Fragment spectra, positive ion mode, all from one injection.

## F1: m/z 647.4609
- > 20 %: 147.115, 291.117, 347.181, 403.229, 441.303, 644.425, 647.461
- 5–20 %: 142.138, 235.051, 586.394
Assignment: Tentative composition C42H64O3P+. This scan alone may not settle the call. tR 8.0 min.

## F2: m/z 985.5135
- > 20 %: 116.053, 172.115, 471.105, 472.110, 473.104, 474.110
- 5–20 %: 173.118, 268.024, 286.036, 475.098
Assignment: Unknown. tR 7.8 min.

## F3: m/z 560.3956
- > 20 %: 135.118 [C10H15+], 148.108, 172.109 [C10H15NNa+], 180.136 [C9H19NNaO+], 199.061 [C9H11O5+], 234.124, 237.129 [C17H17O+], 274.124, 305.171 [C16H26NaO4+], 560.396 [C31H55NNaO6+ precursor]
Assignment: Tentative composition C31H55NNaO6+. This scan alone may not settle the call. tR 8.1 min.

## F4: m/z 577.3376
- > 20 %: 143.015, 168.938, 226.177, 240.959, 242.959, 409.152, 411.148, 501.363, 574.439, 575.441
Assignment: No annotation. tR 7.7 min.

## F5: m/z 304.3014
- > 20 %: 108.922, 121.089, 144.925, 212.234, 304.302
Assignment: Tentative composition C21H38N+. This scan alone may not settle the call. Some main peaks are unassigned, so the spectrum may be mixed. tR 7.9 min.

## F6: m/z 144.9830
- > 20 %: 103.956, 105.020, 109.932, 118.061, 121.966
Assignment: Tentative composition C5H2N2NaS+. Some main peaks are unassigned, so the spectrum may be mixed. tR 8.0 min.

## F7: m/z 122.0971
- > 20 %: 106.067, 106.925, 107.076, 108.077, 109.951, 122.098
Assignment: The ion is C8H12N+. This scan alone may not settle the call. Some main peaks are unassigned, so the spectrum may be mixed. tR 7.5 min.

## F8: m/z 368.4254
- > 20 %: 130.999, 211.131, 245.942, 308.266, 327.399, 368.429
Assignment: Tentative composition C25H54N+. Some main peaks are unassigned, so the spectrum may be mixed. tR 7.9 min.

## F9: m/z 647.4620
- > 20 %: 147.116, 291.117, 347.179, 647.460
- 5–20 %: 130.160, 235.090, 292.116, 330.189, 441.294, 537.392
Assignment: Small ions: 130.160 C8H20N+. tR 7.7 min.

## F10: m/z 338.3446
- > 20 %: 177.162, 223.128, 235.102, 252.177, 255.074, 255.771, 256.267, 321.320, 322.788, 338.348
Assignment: Tentative composition C22H44NO+. This scan alone may not settle the call. Some main peaks are unassigned, so the spectrum may be mixed. tR 8.1 min.

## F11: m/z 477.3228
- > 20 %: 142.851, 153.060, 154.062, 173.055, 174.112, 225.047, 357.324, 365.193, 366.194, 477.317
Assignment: Tentative composition C26H46NaO6+. This scan alone may not settle the call. Some main peaks are unassigned, so the spectrum may be mixed. tR 8.0 min.

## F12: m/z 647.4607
- > 20 %: 147.116 [C11H15+], 187.140, 235.058, 291.114 [C16H20O3P+], 292.123, 347.174, 385.226, 403.237 [C24H36O3P+], 441.289, 537.418
Assignment: Tentative composition C42H64O3P+. This scan alone may not settle the call. tR 7.7 min.
Chance of each structure for C42H63O3P [M+H]+: 31% Irgafos 168, CC(C)(C)c1ccc(OP(Oc2ccc(C(C)(C)C)cc2C(C)(C)C)Oc2ccc(C(C)(C)C)cc2C(C)(C)C)c(C(C)(C)C)c1 | 69% not listed

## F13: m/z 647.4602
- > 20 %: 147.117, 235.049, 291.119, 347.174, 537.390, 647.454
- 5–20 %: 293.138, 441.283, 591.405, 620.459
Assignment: Tentative composition C42H64O3P+. This scan alone may not settle the call. tR 8.0 min.

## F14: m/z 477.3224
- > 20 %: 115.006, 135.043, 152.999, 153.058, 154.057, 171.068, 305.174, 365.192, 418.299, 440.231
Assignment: Tentative composition C26H46NaO6+. This scan alone may not settle the call. Some main peaks are unassigned, so the spectrum may be mixed. tR 8.0 min.

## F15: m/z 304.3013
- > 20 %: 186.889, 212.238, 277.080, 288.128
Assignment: [M]+ of C21H38N; a weak lead is Benzododecinium, CCCCCCCCCCCC[N+](C)(C)Cc1ccccc1 or something close to it. tR 7.5 min.

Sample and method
MS platform: maXis
Run type: standard
Method: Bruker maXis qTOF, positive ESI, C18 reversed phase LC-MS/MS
Material: natural product library compound MLS000737867
Title: NIH Natural Products Library
Accession: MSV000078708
